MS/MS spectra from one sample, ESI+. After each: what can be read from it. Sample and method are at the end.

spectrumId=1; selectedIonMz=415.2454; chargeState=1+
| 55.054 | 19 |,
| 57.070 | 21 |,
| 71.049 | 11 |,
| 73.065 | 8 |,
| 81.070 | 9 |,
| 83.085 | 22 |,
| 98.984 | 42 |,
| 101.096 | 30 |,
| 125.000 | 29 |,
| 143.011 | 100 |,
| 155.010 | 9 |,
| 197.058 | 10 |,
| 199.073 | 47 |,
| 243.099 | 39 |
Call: C18H40O8P+; most likely C18H39O8P as [M+H]+. No structure assigned. Likely class: Organic phosphoric acids and derivatives. Estimated probability 0.99. Retention time: 14.9 min.
Fragment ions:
  55.054: C4H7+
  57.070: C4H9+
  71.049: C4H7O+
  73.065: C4H9O+
  81.070: C6H9+
  83.085: C6H11+
  98.984: H4O4P+
  101.096: C6H13O+
  125.000: C2H6O4P+
  143.011: C2H8O5P+
  155.010: C3H8O5P+
  197.058: C6H14O5P+
  199.073: C6H16O5P+
  243.099: C8H20O6P+
Ranked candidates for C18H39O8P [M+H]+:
  0.30 bis(2-butoxyethyl) 2-(3-hydroxybutoxy)ethyl phosphate, CCCCOCCOP(=O)(OCCOCCCC)OCCOCCC(C)O
  0.06 bis(2-butoxyethyl) 2-(2-hydroxybutoxy)ethyl phosphate, CCCCOCCOP(=O)(OCCOCCCC)OCCOCC(O)CC (in silico)
  0.05 bis(2-butoxyethyl) 2-(4-hydroxybutoxy)ethyl phosphate, CCCCOCCOP(=O)(OCCOCCCC)OCCOCCCCO
  0.05 bis(2-butoxyethyl) 2-(1-hydroxybutoxy)ethyl phosphate, CCCCOCCOP(=O)(OCCOCCCC)OCCOC(O)CCC
  0.54 something else

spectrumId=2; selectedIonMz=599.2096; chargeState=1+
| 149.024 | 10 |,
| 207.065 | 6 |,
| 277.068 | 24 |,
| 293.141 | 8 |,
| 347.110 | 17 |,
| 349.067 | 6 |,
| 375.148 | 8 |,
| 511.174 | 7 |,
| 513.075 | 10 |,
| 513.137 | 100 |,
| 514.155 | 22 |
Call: Ion formula probably C29H36NaO12+. This scan alone may not settle the call. Estimated probability 0.79. Retention time: 14.6 min.
Fragment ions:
  149.024: C8H5O3+
  207.065: C11H11O4+
  277.068: C12H14NaO6+
  347.110: C16H20NaO7+
  349.067: C18H14NaO6+
  513.137: C24H26NaO11+ (C5H10O lost)

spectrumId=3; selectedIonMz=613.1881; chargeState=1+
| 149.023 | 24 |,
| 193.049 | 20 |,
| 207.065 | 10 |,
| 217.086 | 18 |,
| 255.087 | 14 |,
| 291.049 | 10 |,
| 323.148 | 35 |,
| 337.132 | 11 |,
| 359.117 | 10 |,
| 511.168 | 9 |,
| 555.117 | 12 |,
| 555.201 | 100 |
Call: Ion formula C29H34NaO13+; adduct and structure open. This scan alone may not settle the call. Retention time: 15.1 min.

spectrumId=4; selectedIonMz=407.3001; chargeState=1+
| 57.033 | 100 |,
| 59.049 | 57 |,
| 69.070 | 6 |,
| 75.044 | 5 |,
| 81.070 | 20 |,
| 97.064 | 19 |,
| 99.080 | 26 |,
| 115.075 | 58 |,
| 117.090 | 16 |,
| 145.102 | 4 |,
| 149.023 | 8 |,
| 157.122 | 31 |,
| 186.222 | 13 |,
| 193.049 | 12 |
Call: [M+H]+ of C21H42O7; best candidate, uncertain: C=CCOCC(C)OCC(C)OCC(C)OCC(C)OCC(C)OCC(C)O. Likely class: Organooxygen compounds. Estimated probability 0.54. Retention time: 15.1 min.
Fragment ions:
  57.033: C3H5O+
  59.049: C3H7O+
  69.070: C5H9+
  75.044: C3H7O2+
  81.070: C6H9+
  97.064: C6H9O+
  99.080: C6H11O+
  115.075: C6H11O2+
  117.090: C6H13O2+
  145.102: C11H13+
  157.122: C9H17O2+
Ranked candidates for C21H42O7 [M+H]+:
  0.54 C=CCOCC(C)OCC(C)OCC(C)OCC(C)OCC(C)OCC(C)O
  0.46 something else

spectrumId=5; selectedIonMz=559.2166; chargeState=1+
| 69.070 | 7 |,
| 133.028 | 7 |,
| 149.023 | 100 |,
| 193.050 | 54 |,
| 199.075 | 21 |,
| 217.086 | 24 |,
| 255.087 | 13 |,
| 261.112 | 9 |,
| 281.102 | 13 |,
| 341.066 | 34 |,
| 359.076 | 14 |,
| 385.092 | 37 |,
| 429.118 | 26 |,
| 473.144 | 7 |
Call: Candidate ion formulas, none certain: C29H35O11+ (89% of fragment height). Under C29H35O11+: fragment formulas: 473.144 C24H25O10+, 429.118 C22H21O9+, 385.092 C20H17O8+, 359.076 C18H15O8+, 341.066 C18H13O7+, 281.102 C14H17O6+, 261.112 C15H17O4+, 255.087 C12H15O6+, 217.086 C13H13O3+, 199.075 C13H11O2+, 193.050 C10H9O4+, 149.023 C8H5O3+, 133.028 C8H5O2+, 69.070 C5H9+. Retention time: 14.6 min.

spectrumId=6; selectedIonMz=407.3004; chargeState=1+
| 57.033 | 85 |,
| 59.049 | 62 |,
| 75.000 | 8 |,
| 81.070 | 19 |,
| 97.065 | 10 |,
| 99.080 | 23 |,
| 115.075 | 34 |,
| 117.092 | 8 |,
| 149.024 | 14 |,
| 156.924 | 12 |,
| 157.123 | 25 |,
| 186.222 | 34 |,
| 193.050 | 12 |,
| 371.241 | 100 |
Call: C21H43O7+; most likely C21H42O7 as [M+H]+. No structure assigned. Likely class: Organooxygen compounds. Estimated probability 0.83. Retention time: 15.4 min.
Fragment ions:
  57.033: C3H5O+
  59.049: C3H7O+
  81.070: C6H9+
  97.065: C6H9O+
  99.080: C6H11O+
  115.075: C6H11O2+
  117.092: C6H13O2+
  157.123: C9H17O2+
Ranked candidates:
  0.44 C=CCOCC(C)OCC(C)OCC(C)OCC(C)OCC(C)OCC(C)O as [M+H]+
  0.03 PPG (7), CC(O)COC(C)COC(C)COC(C)COC(C)COC(C)COC(C)CO as [M+H-H2O]+
  0.53 something else

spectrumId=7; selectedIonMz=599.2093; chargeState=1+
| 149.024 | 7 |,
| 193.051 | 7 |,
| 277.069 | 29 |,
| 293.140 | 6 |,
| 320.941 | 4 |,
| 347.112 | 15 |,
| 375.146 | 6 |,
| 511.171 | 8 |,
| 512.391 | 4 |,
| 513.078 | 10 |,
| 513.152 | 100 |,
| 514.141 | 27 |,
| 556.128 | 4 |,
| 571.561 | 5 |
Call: Ion formula probably C29H36NaO12+. This scan alone may not settle the call. Estimated probability 0.79. Retention time: 14.6 min.
Fragment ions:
  149.024: C8H5O3+
  277.069: C12H14NaO6+
  347.112: C18H19O7+

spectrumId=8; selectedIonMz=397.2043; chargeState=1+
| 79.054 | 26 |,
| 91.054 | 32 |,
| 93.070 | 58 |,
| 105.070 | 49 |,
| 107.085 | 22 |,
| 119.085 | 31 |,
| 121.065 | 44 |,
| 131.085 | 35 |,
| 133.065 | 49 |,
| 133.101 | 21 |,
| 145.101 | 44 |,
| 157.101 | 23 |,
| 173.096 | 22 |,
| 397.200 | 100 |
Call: Candidate ion formulas, none certain: C21H33O5S+ (96% of fragment height). If right, neutral C21H32O5S, [M+H]+. Under C21H33O5S+: main product ions: 173.096 C12H13O+, 157.101 C12H13+, 145.101 C11H13+, 133.101 C10H13+, 133.065 C9H9O+, 131.085 C10H11+, 121.065 C8H9O+, 119.085 C9H11+, 107.085 C8H11+, 105.070 C8H9+, 93.070 C7H9+, 91.054 C7H7+, 79.054 C6H7+. Retention time: 14.9 min.

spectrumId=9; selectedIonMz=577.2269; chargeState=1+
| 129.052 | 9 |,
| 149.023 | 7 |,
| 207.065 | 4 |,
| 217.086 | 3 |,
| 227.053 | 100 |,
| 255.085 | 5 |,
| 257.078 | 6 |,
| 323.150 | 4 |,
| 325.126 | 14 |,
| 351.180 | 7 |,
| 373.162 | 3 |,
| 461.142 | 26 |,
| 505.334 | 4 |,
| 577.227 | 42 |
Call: C27H38NaO12+; most likely C27H38O12 as [M+Na]+. No structure assigned. This scan alone may not settle the call. Estimated probability 0.79. Retention time: 14.7 min.
Fragment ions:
  129.052: C4H10NaO3+
  149.023: C8H5O3+
  227.053: C8H12NaO6+
  255.085: C10H16NaO6+
  257.078: C13H14NaO4+
  325.126: C14H22NaO7+
  351.180: C19H27O6+
  461.142: C21H26NaO10+
  577.227: C27H38NaO12+ (precursor)

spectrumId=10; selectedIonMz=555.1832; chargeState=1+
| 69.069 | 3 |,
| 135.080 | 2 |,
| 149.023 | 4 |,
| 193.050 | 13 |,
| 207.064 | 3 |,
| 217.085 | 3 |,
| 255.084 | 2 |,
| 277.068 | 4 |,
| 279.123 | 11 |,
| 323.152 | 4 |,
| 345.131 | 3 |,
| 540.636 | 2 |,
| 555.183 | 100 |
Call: C27H32NaO11+; most likely C27H32O11 as [M+Na]+. No structure assigned. Estimated probability 0.82. Retention time: 14.9 min.
Fragment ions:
  69.069: C5H9+
  135.080: C9H11O+
  149.023: C8H5O3+
  193.050: C10H9O4+
  207.064: C9H12NaO4+
  217.085: C13H13O3+
  255.084: C10H16NaO6+
  277.068: C12H14NaO6+
  279.123: C15H19O5+
  345.131: C17H22NaO6+
  555.183: C27H32NaO11+ (precursor)
Ranked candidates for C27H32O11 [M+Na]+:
  0.17 CC(C)(COC(=O)c1ccc(C(=O)OCCO)cc1)COC(=O)c1ccc(C(=O)OCCOCCO)cc1 (in silico)
  0.83 something else

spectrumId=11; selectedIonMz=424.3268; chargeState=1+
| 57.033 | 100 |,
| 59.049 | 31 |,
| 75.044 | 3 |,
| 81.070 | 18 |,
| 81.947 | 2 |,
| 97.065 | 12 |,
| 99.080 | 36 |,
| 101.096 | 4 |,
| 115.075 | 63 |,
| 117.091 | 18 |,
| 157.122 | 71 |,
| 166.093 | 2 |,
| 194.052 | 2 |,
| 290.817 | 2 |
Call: [M+NH4]+ of C21H42O7; best candidate, uncertain: C=CCOCC(C)OCC(C)OCC(C)OCC(C)OCC(C)OCC(C)O. Likely class: Organooxygen compounds. Estimated probability 0.62. Retention time: 15.2 min.
Fragment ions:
  57.033: C3H5O+
  59.049: C3H7O+
  81.070: C6H9+
  97.065: C6H9O+
  99.080: C6H11O+
  101.096: C6H13O+
  115.075: C6H11O2+
  117.091: C6H13O2+
  157.122: C9H17O2+
Ranked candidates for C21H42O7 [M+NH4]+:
  0.62 C=CCOCC(C)OCC(C)OCC(C)OCC(C)OCC(C)OCC(C)O
  0.03 C=CCOC(C)COC(C)COC(C)COC(C)COC(C)COC(C)CO (in silico)
  0.35 something else

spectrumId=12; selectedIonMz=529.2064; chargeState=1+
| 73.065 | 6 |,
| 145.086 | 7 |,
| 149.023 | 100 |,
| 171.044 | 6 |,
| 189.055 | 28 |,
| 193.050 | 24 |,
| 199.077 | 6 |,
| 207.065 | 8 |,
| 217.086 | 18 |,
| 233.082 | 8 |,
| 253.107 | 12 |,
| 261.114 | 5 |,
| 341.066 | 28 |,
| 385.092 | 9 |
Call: Ion formula probably C28H33O10+. Estimated probability 0.75. Retention time: 15.4 min.
Fragment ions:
  73.065: C4H9O+
  145.086: C7H13O3+
  149.023: C8H5O3+
  171.044: C11H7O2+
  189.055: C11H9O3+
  193.050: C10H9O4+
  207.065: C11H11O4+
  217.086: C13H13O3+
  233.082: C13H13O4+
  253.107: C13H17O5+
  341.066: C18H13O7+
  385.092: C20H17O8+

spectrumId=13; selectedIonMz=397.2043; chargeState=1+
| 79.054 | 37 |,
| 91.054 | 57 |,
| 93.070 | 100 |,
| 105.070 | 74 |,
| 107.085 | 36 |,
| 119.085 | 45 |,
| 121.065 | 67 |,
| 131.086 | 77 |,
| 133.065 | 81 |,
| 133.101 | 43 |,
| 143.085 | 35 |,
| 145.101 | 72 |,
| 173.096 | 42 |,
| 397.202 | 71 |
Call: Candidate ion formulas, none certain: C21H33O5S+ (100% of fragment height). Under C21H33O5S+: main product ions: 173.096 C12H13O+, 145.101 C11H13+, 143.085 C11H11+, 133.101 C10H13+, 133.065 C9H9O+, 131.086 C10H11+, 121.065 C8H9O+, 119.085 C9H11+, 107.085 C8H11+, 105.070 C8H9+, 93.070 C7H9+, 91.054 C7H7+, 79.054 C6H7+. Retention time: 14.7 min.

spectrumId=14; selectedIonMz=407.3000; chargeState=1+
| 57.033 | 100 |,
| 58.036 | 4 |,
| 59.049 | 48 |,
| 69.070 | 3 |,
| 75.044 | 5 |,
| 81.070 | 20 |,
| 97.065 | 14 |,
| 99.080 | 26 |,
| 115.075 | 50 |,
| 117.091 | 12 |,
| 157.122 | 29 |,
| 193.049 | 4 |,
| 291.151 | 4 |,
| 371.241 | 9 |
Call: [M+H]+ of C21H42O7; best candidate, uncertain: C=CCOCC(C)OCC(C)OCC(C)OCC(C)OCC(C)OCC(C)O. Likely class: Organooxygen compounds. Estimated probability 0.55. Retention time: 15.2 min.
Fragment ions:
  57.033: C3H5O+
  59.049: C3H7O+
  75.044: C3H7O2+
  81.070: C6H9+
  97.065: C6H9O+
  99.080: C6H11O+
  115.075: C6H11O2+
  117.091: C6H13O2+
  157.122: C9H17O2+
Ranked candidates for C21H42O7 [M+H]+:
  0.55 C=CCOCC(C)OCC(C)OCC(C)OCC(C)OCC(C)OCC(C)O
  0.45 something else

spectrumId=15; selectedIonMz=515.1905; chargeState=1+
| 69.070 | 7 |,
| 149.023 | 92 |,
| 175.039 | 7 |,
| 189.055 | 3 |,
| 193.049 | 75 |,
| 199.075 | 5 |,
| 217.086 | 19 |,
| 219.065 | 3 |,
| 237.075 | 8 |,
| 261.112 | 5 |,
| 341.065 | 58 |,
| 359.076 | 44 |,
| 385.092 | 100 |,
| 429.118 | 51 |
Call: Ion formula probably C27H31O10+. Estimated probability 0.55. Retention time: 14.6 min.
Fragment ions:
  69.070: C5H9+
  149.023: C8H5O3+
  175.039: C10H7O3+
  193.049: C10H9O4+
  199.075: C13H11O2+
  217.086: C13H13O3+
  237.075: C12H13O5+
  261.112: C15H17O4+
  341.065: C18H13O7+
  359.076: C18H15O8+
  385.092: C20H17O8+
  429.118: C22H21O9+ (C5H10O lost)

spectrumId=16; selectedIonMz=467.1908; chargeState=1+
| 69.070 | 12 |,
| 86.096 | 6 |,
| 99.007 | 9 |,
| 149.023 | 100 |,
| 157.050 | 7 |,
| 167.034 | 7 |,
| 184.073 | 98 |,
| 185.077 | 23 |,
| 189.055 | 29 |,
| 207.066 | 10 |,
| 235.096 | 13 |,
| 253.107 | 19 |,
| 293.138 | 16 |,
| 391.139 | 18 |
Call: Fragments with one fitting formula: 157.050 C7H9O4+, 99.007 C4H3O3+, 86.096 C5H12N+, 69.070 C5H9+. Retention time: 15.0 min.

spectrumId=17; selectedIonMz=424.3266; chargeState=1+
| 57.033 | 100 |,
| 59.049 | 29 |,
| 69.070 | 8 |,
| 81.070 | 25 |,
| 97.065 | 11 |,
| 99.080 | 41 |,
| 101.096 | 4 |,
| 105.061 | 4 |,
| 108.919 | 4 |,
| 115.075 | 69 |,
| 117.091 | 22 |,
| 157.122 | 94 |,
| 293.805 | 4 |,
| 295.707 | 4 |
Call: [M+NH4]+ of C21H42O7; best candidate, uncertain: C=CCOCC(C)OCC(C)OCC(C)OCC(C)OCC(C)OCC(C)O. Likely class: Organooxygen compounds. Estimated probability 0.62. Retention time: 15.2 min.
Fragment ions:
  57.033: C3H5O+
  59.049: C3H7O+
  69.070: C5H9+
  81.070: C6H9+
  97.065: C6H9O+
  99.080: C6H11O+
  101.096: C6H13O+
  115.075: C6H11O2+
  117.091: C6H13O2+
  157.122: C9H17O2+
Ranked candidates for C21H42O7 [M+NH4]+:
  0.62 C=CCOCC(C)OCC(C)OCC(C)OCC(C)OCC(C)OCC(C)O
  0.03 C=CCOC(C)COC(C)COC(C)COC(C)COC(C)COC(C)CO (in silico)
  0.35 something else

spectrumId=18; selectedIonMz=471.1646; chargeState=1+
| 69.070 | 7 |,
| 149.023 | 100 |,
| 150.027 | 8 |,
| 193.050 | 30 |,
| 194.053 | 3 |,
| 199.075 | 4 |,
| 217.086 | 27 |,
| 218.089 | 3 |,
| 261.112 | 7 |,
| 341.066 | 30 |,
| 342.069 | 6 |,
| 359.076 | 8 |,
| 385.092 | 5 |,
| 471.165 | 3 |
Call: Ion formula probably C25H27O9+. Possibly formed in the source. Estimated probability 0.64. Retention time: 14.9 min.
Fragment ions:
  69.070: C5H9+
  149.023: C8H5O3+
  193.050: C10H9O4+
  199.075: C13H11O2+
  217.086: C13H13O3+
  261.112: C15H17O4+
  341.066: C18H13O7+
  359.076: C18H15O8+
  385.092: C20H17O8+ (C5H10O lost)
  471.165: C25H27O9+ (precursor)

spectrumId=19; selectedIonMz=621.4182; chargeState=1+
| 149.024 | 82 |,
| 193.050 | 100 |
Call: Tentatively PPG (10), CC(O)COC(C)COC(C)COC(C)COC(C)COC(C)COC(C)COC(C)COC(C)COC(C)CO or a related isomer (C30H62O11, [M+Na]+). Likely class: Organooxygen compounds. This ion alone may not settle the call. Estimated probability 0.60. Retention time: 15.4 min.
Fragment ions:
  149.024: C8H5O3+
  193.050: C10H9O4+

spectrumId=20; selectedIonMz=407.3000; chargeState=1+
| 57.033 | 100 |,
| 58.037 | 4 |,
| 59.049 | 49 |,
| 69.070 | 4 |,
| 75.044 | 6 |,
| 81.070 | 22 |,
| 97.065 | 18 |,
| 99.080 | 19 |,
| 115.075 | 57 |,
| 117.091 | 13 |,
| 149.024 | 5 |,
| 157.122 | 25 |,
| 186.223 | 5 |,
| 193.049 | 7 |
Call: [M+H]+ of C21H42O7; best candidate, uncertain: C=CCOCC(C)OCC(C)OCC(C)OCC(C)OCC(C)OCC(C)O. Likely class: Organooxygen compounds. Estimated probability 0.55. Retention time: 15.1 min.
Fragment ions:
  57.033: C3H5O+
  59.049: C3H7O+
  69.070: C5H9+
  75.044: C3H7O2+
  81.070: C6H9+
  97.065: C6H9O+
  99.080: C6H11O+
  115.075: C6H11O2+
  117.091: C6H13O2+
  157.122: C9H17O2+
Ranked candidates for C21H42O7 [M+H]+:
  0.55 C=CCOCC(C)OCC(C)OCC(C)OCC(C)OCC(C)OCC(C)O
  0.45 something else

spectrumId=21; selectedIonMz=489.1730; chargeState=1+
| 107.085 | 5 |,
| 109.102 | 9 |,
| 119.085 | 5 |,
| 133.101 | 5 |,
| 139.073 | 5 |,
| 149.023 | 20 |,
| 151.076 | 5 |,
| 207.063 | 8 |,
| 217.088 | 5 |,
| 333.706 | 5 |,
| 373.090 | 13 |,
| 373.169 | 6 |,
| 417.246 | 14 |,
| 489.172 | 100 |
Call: Ion formula probably C23H30NaO10+. This scan alone may not settle the call. Estimated probability 0.81. Retention time: 15.1 min.
Fragment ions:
  107.085: C8H11+
  109.102: C8H13+
  119.085: C9H11+
  133.101: C10H13+
  139.073: C6H12NaO2+
  149.023: C8H5O3+
  151.076: C9H11O2+
  207.063: C9H12NaO4+
  373.090: C17H18NaO8+
  489.172: C23H30NaO10+ (precursor)
Ranked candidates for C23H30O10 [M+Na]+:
  0.14 CC(=O)OCC12CC(OC(C)=O)C(C)=CC1OC1C(OC(C)=O)C(OC(C)=O)C2(C)C12CO2
  0.86 something else

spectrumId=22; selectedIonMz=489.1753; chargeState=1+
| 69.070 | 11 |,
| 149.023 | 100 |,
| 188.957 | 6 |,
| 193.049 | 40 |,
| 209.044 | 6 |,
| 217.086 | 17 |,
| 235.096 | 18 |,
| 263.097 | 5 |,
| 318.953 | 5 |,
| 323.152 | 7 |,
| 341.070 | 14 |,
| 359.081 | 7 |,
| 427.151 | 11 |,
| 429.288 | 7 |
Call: C25H29O10+; most likely C25H28O10 as [M+H]+. No structure assigned. Estimated probability 0.89. Retention time: 14.8 min.
Fragment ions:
  69.070: C5H9+
  149.023: C8H5O3+
  193.049: C10H9O4+
  209.044: C10H9O5+
  217.086: C13H13O3+
  235.096: C13H15O4+

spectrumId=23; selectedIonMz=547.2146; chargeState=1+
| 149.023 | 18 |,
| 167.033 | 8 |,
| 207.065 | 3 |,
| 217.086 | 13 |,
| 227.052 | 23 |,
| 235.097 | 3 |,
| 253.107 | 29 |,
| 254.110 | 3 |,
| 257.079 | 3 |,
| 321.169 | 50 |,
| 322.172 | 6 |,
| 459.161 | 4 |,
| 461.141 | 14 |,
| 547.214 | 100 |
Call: C26H36NaO11+; most likely C26H36O11 as [M+Na]+. No structure assigned. Estimated probability 0.82. Retention time: 15.2 min.
Fragment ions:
  149.023: C8H5O3+
  167.033: C8H7O4+
  207.065: C11H11O4+
  217.086: C13H13O3+
  227.052: C8H12NaO6+
  235.097: C13H15O4+
  253.107: C13H17O5+
  257.079: C13H14NaO4+
  321.169: C18H25O5+
  459.161: C22H28NaO9+ (C4H8O2 lost)
  461.141: C21H26NaO10+ (C5H10O lost)
  547.214: C26H36NaO11+ (precursor)

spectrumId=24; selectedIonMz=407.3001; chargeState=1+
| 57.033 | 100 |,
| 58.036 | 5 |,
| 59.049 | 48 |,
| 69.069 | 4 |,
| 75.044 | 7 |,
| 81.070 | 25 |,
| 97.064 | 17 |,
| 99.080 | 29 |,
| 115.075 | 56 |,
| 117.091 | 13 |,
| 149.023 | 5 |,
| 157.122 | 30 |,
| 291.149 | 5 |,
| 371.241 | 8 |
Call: [M+H]+ of C21H42O7; best candidate, uncertain: C=CCOCC(C)OCC(C)OCC(C)OCC(C)OCC(C)OCC(C)O. Likely class: Organooxygen compounds. Estimated probability 0.55. Retention time: 15.2 min.
Fragment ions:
  57.033: C3H5O+
  59.049: C3H7O+
  69.069: C5H9+
  75.044: C3H7O2+
  81.070: C6H9+
  97.064: C6H9O+
  99.080: C6H11O+
  115.075: C6H11O2+
  117.091: C6H13O2+
  157.122: C9H17O2+
Ranked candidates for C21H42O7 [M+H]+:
  0.55 C=CCOCC(C)OCC(C)OCC(C)OCC(C)OCC(C)OCC(C)O
  0.45 something else

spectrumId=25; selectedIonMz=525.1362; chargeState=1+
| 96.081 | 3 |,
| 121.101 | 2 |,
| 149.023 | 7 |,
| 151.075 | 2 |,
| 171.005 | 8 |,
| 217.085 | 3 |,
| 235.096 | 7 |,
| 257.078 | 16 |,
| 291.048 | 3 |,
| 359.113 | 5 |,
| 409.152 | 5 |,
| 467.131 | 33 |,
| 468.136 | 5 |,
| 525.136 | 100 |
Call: C25H26NaO11+; most likely C25H26O11 as [M+Na]+. No structure assigned. Estimated probability 0.85. Retention time: 15.0 min.
Fragment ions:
  121.101: C9H13+
  149.023: C8H5O3+
  151.075: C9H11O2+
  217.085: C13H13O3+
  235.096: C13H15O4+
  257.078: C13H14NaO4+
  291.048: C12H12NaO7+
  359.113: C19H19O7+
  467.131: C23H24NaO9+ (C2H2O2 lost)
  525.136: C25H26NaO11+ (precursor)

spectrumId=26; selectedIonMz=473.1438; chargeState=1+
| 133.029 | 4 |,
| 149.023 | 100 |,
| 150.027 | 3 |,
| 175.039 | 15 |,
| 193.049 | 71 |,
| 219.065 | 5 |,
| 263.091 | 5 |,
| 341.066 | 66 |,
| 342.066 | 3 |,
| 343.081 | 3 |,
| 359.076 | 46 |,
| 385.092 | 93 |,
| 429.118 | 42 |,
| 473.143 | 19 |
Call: Tentatively O=C1OCCOCCOC(=O)c2cccc(c2)C(=O)OCCOCCOC(=O)c2cccc1c2 or a related isomer (C24H24O10, [M+H]+). Likely class: Carboxylic acids and derivatives. Estimated probability 0.52. Retention time: 14.7 min.
Fragment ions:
  149.023: C8H5O3+
  175.039: C10H7O3+
  193.049: C10H9O4+
  219.065: C12H11O4+
  263.091: C14H15O5+
  341.066: C18H13O7+
  359.076: C18H15O8+
  385.092: C20H17O8+ (C4H8O2 lost)
  429.118: C22H21O9+ (C2H4O lost)
  473.143: C24H25O10+ (precursor)
Ranked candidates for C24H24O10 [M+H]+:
  0.30 O=C1OCCOCCOC(=O)c2ccc(cc2)C(=O)OCCOCCOC(=O)c2ccc1cc2
  0.10 O=C1OCCOCCOC(=O)c2cccc(c2)C(=O)OCCOCCOC(=O)c2cccc1c2
  0.05 O=C1OCCOCCOC(=O)c2ccccc2C(=O)OCCOCCOC(=O)c2ccccc21
  0.55 something else

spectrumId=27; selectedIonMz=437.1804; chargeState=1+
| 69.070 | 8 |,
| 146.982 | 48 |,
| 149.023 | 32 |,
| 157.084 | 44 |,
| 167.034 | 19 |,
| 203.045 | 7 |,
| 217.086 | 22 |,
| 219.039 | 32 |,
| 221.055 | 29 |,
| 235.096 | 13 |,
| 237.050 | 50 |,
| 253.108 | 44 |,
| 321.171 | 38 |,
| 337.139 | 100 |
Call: Ion formula probably C22H29O9+. This scan alone may not settle the call. Much of the strong signal is not assigned to this ion. Retention time: 14.9 min.

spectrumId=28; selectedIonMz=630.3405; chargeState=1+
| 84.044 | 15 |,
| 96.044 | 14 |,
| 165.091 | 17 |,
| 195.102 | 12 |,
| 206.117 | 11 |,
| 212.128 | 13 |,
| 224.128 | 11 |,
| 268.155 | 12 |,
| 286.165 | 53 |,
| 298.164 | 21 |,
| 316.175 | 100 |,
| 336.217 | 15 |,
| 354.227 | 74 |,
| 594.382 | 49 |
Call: Fragments with one fitting formula: 96.044 C5H6NO+, 84.044 C4H6NO+. Candidate ion formulas, none certain: C31H53NO10P+ (89% of fragment height). Retention time: 15.3 min.

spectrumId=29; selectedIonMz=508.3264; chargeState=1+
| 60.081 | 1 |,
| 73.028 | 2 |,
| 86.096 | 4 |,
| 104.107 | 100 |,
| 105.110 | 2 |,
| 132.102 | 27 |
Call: Likely CCC=CCC=CCC=CCC=CCC=CCC(=O)OCC(O)COC(OCC[N+](C)(C)C)C(=O)[O-] or a close isomer (C28H45NO7, [M+H]+). Estimated probability 0.71. Retention time: 15.3 min.
Fragment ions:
  104.107: C5H14NO+
  132.102: C6H14NO2+
Ranked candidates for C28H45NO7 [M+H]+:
  0.71 CCC=CCC=CCC=CCC=CCC=CCC(=O)OCC(O)COC(OCC[N+](C)(C)C)C(=O)[O-]
  0.29 something else

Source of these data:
Source given for the study: environmental samples
Acquired on: Q Exactive
Preparation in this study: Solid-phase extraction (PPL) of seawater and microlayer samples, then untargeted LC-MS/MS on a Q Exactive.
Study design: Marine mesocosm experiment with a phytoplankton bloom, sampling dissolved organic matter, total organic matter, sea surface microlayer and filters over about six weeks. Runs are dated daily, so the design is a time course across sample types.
Extract: solid-phase extraction (PPL)
Setting: seaspray mesocosm
Material: total organic matter
Title: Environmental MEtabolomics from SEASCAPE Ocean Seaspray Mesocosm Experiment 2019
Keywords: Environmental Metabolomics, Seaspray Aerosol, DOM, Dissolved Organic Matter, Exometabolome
